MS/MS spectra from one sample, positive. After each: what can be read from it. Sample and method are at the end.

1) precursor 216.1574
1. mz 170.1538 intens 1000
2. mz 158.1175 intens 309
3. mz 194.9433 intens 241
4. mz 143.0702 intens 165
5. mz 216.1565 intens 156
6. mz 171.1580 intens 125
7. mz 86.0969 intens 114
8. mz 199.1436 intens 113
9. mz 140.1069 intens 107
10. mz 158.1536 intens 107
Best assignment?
Ion C11H22NO3+, likely [M+H]+ of C11H21NO3; structure open. tR 1.5 min.
Assigned peaks: 86.0969 C5H12N+; 140.1069 C8H14NO+ (loss of C3H8O2); 143.0702 C7H11O3+ (loss of C4H11N); 158.1175 C8H16NO2+ (loss of C3H6O); 158.1536 C9H20NO+ (loss of C2H2O2); 170.1538 C10H20NO+ (loss of CH2O2)

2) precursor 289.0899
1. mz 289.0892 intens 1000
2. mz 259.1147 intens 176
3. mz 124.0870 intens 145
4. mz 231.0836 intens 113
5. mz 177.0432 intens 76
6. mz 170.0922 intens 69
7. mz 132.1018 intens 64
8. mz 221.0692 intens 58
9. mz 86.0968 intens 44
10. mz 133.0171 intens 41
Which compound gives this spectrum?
Fragments with one fitting formula: 170.0922 C7H12N3O2+, 124.0870 C6H10N3+, 86.0968 C5H12N+. Possible markers: 86.0968 (leucine or isoleucine immonium). Formula: undetermined. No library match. tR 1.1 min.

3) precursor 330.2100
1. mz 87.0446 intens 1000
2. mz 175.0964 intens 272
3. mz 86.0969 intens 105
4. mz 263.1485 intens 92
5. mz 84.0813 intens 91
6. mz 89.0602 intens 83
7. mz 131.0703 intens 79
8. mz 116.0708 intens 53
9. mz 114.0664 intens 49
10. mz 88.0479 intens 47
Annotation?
Fragments with one fitting formula: 131.0703 C6H11O3+, 116.0708 C5H10NO2+, 89.0602 C4H9O2+, 87.0446 C4H7O2+, 86.0969 C5H12N+, 84.0813 C5H10N+. Tentative formulas, best first: C17H32NO3S+ (61% of fragment height). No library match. tR 1.6 min.

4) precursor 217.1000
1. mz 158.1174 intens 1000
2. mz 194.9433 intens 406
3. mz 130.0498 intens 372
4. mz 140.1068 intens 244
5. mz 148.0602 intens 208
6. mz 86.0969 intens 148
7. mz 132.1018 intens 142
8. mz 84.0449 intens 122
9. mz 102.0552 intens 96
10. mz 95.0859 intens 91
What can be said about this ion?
Fragments with one fitting formula: 102.0552 C4H8NO2+, 95.0859 C7H11+, 86.0969 C5H12N+, 84.0449 C4H6NO+. Formula: undetermined. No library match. tR 0.8 min.

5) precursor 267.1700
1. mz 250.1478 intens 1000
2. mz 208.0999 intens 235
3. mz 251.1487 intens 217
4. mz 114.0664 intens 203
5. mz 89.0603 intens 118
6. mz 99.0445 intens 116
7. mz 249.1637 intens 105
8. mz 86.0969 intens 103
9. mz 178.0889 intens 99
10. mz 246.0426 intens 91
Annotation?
Fragments with one fitting formula: 99.0445 C5H7O2+, 89.0603 C4H9O2+, 86.0969 C5H12N+. Formula: undetermined. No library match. tR 1.5 min.

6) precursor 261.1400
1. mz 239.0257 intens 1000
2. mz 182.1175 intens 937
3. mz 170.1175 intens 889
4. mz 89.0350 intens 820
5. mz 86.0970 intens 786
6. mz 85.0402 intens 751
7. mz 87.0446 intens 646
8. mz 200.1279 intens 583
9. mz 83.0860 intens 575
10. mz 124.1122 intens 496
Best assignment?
Fragments with one fitting formula: 124.1122 C8H14N+, 86.0970 C5H12N+, 85.0402 C3H5N2O+, 83.0860 C6H11+. Possible markers: 86.0970 (leucine or isoleucine immonium). Formula: undetermined. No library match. tR 1.4 min.

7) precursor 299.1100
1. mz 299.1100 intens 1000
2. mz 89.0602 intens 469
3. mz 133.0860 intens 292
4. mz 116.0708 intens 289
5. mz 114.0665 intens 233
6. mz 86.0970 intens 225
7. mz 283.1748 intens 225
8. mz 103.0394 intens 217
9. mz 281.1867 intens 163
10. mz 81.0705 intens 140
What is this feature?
Fragments with one fitting formula: 133.0860 C6H13O3+, 116.0708 C5H10NO2+, 114.0665 C4H8N3O+, 103.0394 C4H7O3+, 89.0602 C4H9O2+, 86.0970 C5H12N+, 81.0705 C6H9+. Possible markers: 133.0860 (polyethylene glycol unit), 89.0602 (polyethylene glycol unit), 86.0970 (leucine or isoleucine immonium). Formula: undetermined. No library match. tR 1.7 min.

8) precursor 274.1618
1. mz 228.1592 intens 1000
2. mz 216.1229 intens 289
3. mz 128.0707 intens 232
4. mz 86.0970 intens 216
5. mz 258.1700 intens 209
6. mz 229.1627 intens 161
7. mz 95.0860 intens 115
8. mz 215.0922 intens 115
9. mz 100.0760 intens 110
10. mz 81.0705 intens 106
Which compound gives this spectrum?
Fragments with one fitting formula: 95.0860 C7H11+, 86.0970 C5H12N+, 81.0705 C6H9+. Possible markers: 86.0970 (leucine or isoleucine immonium). Formula: undetermined. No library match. tR 1.3 min.

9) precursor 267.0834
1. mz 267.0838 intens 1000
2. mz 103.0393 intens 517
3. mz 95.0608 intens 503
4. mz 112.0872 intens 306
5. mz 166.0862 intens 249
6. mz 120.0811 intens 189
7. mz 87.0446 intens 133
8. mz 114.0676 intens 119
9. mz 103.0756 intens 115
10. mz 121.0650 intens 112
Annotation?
Fragments with one fitting formula: 121.0650 C8H9O+, 112.0872 C5H10N3+, 103.0756 C5H11O2+, 103.0393 C4H7O3+, 87.0446 C4H7O2+. Tentative formulas, best first: C9H11N6O4+ (74% of fragment height). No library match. tR 1.1 min.

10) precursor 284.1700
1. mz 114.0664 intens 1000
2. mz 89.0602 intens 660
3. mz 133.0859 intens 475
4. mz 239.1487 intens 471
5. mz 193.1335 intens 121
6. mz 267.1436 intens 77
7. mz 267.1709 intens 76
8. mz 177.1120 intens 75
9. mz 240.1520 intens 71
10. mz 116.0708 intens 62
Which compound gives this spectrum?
Ion C11H26NO7+, likely [M+NH4]+ of C11H22O7; structure open. A better scan would help confirm this. tR 1.8 min.
Candidates for C11H22O7 [M+NH4]+, with the chance of each: O=COCCOCCOCCOCCOCCO (in silico) (0.16); something else (0.84)
Assigned peaks: 89.0602 C4H9O2+; 133.0859 C6H13O3+; 177.1120 C8H17O4+; 239.1487 C10H23O6+ (loss of CH3NO); 267.1436 C11H23O7+ (loss of NH3)

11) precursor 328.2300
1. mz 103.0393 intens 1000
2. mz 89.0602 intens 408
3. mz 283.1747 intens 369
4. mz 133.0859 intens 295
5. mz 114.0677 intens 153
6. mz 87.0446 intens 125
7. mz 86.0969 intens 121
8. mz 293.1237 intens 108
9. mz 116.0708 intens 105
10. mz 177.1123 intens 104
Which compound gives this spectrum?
Fragments with one fitting formula: 116.0708 C5H10NO2+, 103.0393 C4H7O3+, 89.0602 C4H9O2+, 87.0446 C4H7O2+, 86.0969 C5H12N+. Possible markers: 89.0602 (polyethylene glycol unit). Formula: undetermined. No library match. tR 1.5 min.

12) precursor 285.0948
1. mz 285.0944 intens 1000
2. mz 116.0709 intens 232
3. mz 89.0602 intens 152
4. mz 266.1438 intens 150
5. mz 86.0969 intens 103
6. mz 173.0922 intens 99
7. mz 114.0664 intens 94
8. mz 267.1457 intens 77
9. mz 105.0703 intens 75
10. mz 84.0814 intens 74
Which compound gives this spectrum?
Fragments with one fitting formula: 173.0922 C7H13N2O3+, 116.0709 C5H10NO2+, 114.0664 C4H8N3O+, 105.0703 C8H9+, 89.0602 C4H9O2+, 84.0814 C5H10N+. Possible markers: 89.0602 (polyethylene glycol unit), 84.0814 (lysine or pipecolate immonium). Formula: undetermined. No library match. tR 0.7 min.

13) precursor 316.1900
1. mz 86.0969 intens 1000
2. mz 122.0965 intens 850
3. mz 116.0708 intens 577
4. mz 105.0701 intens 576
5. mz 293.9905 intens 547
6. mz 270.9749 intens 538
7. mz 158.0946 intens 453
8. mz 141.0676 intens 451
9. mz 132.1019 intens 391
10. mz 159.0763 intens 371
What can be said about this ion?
Tentative formulas, best first: C19H26NO3+ (48% of fragment height). Top candidate: [M+H]+ of C19H25NO3. Under C19H26NO3+: fragment formulas: 132.1019 C6H14NO2+, 122.0965 C8H12N+, 116.0708 C5H10NO2+, 105.0701 C8H9+, 86.0969 C5H12N+. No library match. tR 0.8 min.

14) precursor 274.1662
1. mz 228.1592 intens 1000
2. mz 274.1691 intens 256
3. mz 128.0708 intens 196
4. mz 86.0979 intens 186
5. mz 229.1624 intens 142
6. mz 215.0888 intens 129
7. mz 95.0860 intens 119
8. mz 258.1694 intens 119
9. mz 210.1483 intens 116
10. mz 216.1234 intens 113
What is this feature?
Fragments with one fitting formula: 128.0708 C6H10NO2+, 95.0860 C7H11+. Formula: undetermined. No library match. tR 1.2 min.

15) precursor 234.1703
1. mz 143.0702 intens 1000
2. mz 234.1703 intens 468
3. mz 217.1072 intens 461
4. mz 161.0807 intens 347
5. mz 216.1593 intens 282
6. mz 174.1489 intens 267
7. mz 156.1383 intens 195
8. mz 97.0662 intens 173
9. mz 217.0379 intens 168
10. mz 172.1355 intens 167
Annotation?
Ion formula probably C11H24NO4+. tR 1.7 min.

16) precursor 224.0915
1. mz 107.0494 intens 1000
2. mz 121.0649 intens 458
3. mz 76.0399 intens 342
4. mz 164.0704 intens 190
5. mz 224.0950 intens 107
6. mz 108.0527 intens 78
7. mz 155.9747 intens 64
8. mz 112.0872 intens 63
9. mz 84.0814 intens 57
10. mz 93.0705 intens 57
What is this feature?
Tentatively 2-[3-(4-hydroxyphenyl)propanoylamino]acetic acid, O=C(O)CNC(=O)CCc1ccc(O)cc1 (C11H13NO4, [M+H]+). tR 1.4 min.
Candidates for C11H13NO4 [M+H]+, with the chance of each: 2-[3-(4-hydroxyphenyl)propanoylamino]acetic acid, O=C(O)CNC(=O)CCc1ccc(O)cc1 (0.53); something else (0.47)
Assigned peaks: 76.0399 C2H6NO2+; 84.0814 C5H10N+; 93.0705 C7H9+; 107.0494 C7H7O+; 121.0649 C8H9O+; 164.0704 C9H10NO2+ (loss of C2H4O2)

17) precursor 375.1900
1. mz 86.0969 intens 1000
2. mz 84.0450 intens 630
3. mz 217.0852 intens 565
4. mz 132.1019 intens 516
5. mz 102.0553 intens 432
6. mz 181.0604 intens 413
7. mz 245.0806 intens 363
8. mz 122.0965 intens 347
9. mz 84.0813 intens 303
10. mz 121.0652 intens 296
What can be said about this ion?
Fragments with one fitting formula: 122.0965 C8H12N+, 121.0652 C8H9O+, 102.0553 C4H8NO2+, 86.0969 C5H12N+, 84.0813 C5H10N+, 84.0450 C4H6NO+. Possible markers: 86.0969 (leucine or isoleucine immonium), 84.0813 (lysine or pipecolate immonium), 84.0450 (glutamate or glutamine fragment). Formula: undetermined. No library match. tR 1.0 min.

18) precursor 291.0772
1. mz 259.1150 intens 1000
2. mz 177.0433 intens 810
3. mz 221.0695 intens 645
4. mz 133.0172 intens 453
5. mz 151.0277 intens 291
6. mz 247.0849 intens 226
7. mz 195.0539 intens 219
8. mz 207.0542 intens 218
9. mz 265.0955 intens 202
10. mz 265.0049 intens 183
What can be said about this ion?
Formula: undetermined. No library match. tR 1.0 min.

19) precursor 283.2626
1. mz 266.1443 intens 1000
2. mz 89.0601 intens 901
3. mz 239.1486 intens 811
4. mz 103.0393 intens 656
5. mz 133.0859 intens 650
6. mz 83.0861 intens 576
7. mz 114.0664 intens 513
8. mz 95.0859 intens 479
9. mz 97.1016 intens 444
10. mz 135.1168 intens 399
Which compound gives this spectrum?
Fragments with one fitting formula: 97.1016 C7H13+, 95.0859 C7H11+, 89.0601 C4H9O2+, 83.0861 C6H11+. Possible markers: 89.0601 (polyethylene glycol unit). Formula: undetermined. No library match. tR 0.9 min.

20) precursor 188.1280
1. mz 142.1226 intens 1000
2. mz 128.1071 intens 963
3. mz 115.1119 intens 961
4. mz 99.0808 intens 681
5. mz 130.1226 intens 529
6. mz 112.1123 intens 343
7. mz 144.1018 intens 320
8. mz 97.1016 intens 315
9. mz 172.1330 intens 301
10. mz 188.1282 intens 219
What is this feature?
Tentatively 2-amino-4-oxononanoic acid, CCCCCC(=O)CC(N)C(=O)O (C9H17NO3, [M+H]+). tR 1.6 min.
Candidates for C9H17NO3 [M+H]+, with the chance of each: 2-amino-4-oxononanoic acid, CCCCCC(=O)CC(N)C(=O)O (0.69); something else (0.31)
Assigned peaks: 97.1016 C7H13+ (loss of C2H5NO3); 99.0808 C6H11O+ (loss of C3H7NO2); 112.1123 C7H14N+ (loss of C2H4O3); 115.1119 C7H15O+ (loss of C2H3NO2); 128.1071 C7H14NO+ (loss of C2H4O2); 130.1226 C7H16NO+ (loss of C2H2O2); 142.1226 C8H16NO+ (loss of CH2O2); 144.1018 C7H14NO2+ (loss of C2H4O); 188.1282 precursor

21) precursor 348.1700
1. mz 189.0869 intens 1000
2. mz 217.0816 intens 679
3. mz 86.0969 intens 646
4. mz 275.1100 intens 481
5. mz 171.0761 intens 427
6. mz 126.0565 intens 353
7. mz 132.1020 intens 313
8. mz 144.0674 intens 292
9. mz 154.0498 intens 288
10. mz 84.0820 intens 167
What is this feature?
Fragments with one fitting formula: 171.0761 C7H11N2O3+, 132.1020 C6H14NO2+, 86.0969 C5H12N+. Possible markers: 86.0969 (leucine or isoleucine immonium). Formula: undetermined. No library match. tR 1.0 min.

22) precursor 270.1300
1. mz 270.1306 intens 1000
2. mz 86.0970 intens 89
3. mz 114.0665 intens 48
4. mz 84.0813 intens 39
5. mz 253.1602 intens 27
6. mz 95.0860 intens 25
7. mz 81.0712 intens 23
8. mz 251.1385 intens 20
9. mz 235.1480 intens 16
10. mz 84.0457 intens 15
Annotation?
Ion formula probably C11H21NNaO5+. Another ion of the same compound would help confirm this. tR 1.5 min.

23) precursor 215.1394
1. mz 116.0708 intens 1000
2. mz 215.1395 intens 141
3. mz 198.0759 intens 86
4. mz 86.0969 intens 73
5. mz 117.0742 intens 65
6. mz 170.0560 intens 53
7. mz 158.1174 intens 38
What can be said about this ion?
Ion C10H19N2O3+, likely [M+H]+ of C10H18N2O3; structure open. Likely class: Carboxylic acids and derivatives. tR 0.7 min.
Assigned peaks: 86.0969 C5H12N+; 116.0708 C5H10NO2+ (loss of C5H9NO); 215.1395 precursor

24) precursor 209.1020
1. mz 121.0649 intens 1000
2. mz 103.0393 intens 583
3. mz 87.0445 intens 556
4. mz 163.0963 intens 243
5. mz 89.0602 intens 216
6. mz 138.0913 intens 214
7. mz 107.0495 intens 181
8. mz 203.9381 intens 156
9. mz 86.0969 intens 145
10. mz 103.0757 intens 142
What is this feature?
Mass differences fit CH2O2 to 163.0963. Fragments with one fitting formula: 103.0757 C5H11O2+, 103.0393 C4H7O3+, 89.0602 C4H9O2+, 87.0445 C4H7O2+, 86.0969 C5H12N+. Possible markers: 89.0602 (polyethylene glycol unit). Formula: undetermined. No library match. tR 0.7 min.

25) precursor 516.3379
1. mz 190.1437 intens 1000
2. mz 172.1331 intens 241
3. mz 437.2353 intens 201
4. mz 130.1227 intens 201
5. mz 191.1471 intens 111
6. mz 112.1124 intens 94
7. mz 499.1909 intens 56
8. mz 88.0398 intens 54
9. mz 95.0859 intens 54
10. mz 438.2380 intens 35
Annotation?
Fragments with one fitting formula: 130.1227 C7H16NO+, 112.1124 C7H14N+, 95.0859 C7H11+, 88.0398 C3H6NO2+. Tentative formulas, best first: C23H50NO11+ (70% of fragment height). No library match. tR 1.7 min.

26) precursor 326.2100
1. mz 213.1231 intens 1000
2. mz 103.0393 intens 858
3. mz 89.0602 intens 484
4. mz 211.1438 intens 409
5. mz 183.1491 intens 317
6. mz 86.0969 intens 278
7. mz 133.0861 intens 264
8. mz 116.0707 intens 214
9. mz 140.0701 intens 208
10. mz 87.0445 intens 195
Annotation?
Fragments with one fitting formula: 133.0861 C6H13O3+, 116.0707 C5H10NO2+, 103.0393 C4H7O3+, 89.0602 C4H9O2+, 87.0445 C4H7O2+, 86.0969 C5H12N+. Possible markers: 133.0861 (polyethylene glycol unit), 89.0602 (polyethylene glycol unit), 86.0969 (leucine or isoleucine immonium). Tentative formulas, best first: C13H32N3O4S+ (65% of fragment height). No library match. tR 1.2 min.

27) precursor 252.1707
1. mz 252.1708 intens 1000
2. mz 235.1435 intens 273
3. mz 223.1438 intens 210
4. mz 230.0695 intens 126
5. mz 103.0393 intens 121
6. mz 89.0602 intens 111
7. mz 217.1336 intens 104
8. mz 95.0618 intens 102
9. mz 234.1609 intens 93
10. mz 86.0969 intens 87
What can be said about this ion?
Mass differences fit H2O to 234.1609, H2O + NH3 to 217.1336. Fragments with one fitting formula: 89.0602 C4H9O2+, 86.0969 C5H12N+. Possible markers: 89.0602 (polyethylene glycol unit), 86.0969 (leucine or isoleucine immonium). Formula: undetermined. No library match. tR 1.5 min.

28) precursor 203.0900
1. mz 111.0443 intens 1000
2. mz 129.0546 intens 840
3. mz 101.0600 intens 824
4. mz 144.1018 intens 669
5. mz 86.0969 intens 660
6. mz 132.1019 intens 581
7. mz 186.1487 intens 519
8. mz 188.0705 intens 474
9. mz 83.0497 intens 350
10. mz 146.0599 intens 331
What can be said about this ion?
Fragments with one fitting formula: 129.0546 C6H9O3+, 111.0443 C6H7O2+, 101.0600 C5H9O2+, 83.0497 C5H7O+. Formula: undetermined. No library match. tR 0.8 min.

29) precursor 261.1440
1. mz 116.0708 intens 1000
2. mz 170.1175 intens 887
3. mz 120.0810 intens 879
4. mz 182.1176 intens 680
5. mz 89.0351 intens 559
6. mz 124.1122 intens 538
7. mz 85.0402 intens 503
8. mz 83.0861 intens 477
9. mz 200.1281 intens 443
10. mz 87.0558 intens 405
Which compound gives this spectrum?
Tentative formulas, best first: C11H21N2O5+ (100% of fragment height). Top candidate: [M+H]+ of C11H20N2O5. Under C11H21N2O5+: fragment formulas: 200.1281 C10H18NO3+, 182.1176 C10H16NO2+, 170.1175 C9H16NO2+, 124.1122 C8H14N+, 120.0810 C8H10N+, 116.0708 C5H10NO2+, 89.0351 C2H5N2O2+, 87.0558 C3H7N2O+, 85.0402 C3H5N2O+, 83.0861 C6H11+. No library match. tR 1.5 min.

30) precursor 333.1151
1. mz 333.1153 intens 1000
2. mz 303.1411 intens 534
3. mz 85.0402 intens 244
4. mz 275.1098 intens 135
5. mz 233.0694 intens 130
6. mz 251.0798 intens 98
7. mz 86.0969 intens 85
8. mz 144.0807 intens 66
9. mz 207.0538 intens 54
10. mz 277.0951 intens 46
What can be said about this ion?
Reads as calcium adduct ion (CaC12H25N2O4S+). tR 1.6 min.

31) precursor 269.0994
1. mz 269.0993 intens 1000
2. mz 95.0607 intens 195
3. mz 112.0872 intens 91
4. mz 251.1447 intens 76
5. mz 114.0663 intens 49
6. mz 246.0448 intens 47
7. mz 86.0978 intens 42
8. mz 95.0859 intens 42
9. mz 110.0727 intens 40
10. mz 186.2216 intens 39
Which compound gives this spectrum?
Fragments with one fitting formula: 114.0663 C4H8N3O+, 112.0872 C5H10N3+, 95.0859 C7H11+, 95.0607 C5H7N2+. Formula: undetermined. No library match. tR 1.5 min.

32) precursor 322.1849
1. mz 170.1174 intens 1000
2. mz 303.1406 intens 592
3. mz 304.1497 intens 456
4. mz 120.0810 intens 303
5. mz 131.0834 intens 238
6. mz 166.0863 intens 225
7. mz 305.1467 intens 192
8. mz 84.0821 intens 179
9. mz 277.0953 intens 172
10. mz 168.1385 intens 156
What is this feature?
Fragments with one fitting formula: 168.1385 C10H18NO+, 120.0810 C8H10N+. Possible markers: 120.0810 (phenylalanine immonium). Formula: undetermined. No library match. tR 1.3 min.

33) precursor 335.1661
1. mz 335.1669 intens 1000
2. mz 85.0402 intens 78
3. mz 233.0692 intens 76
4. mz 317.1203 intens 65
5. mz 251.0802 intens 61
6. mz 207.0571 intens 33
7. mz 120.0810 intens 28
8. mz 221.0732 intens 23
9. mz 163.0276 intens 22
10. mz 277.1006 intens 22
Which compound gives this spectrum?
Fragments with one fitting formula: 120.0810 C8H10N+, 85.0402 C3H5N2O+. Possible markers: 120.0810 (phenylalanine immonium). Formula: undetermined. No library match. tR 1.3 min.

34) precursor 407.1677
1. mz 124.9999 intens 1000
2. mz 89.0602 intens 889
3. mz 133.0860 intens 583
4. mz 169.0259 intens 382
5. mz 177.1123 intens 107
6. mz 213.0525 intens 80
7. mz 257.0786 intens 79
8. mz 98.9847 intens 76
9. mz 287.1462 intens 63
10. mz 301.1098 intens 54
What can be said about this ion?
Fragments with one fitting formula: 133.0860 C6H13O3+, 89.0602 C4H9O2+. Possible markers: 133.0860 (polyethylene glycol unit), 89.0602 (polyethylene glycol unit). Formula: undetermined. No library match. tR 1.2 min.

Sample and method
Sample origin: Homo sapiens
MS platform: Q Exactive
Preparation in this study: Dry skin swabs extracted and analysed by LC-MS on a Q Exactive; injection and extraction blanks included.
Clinical group: post rupture
Material: skin swab, left hip (dry swab)
Time: 18 days since placement
Project: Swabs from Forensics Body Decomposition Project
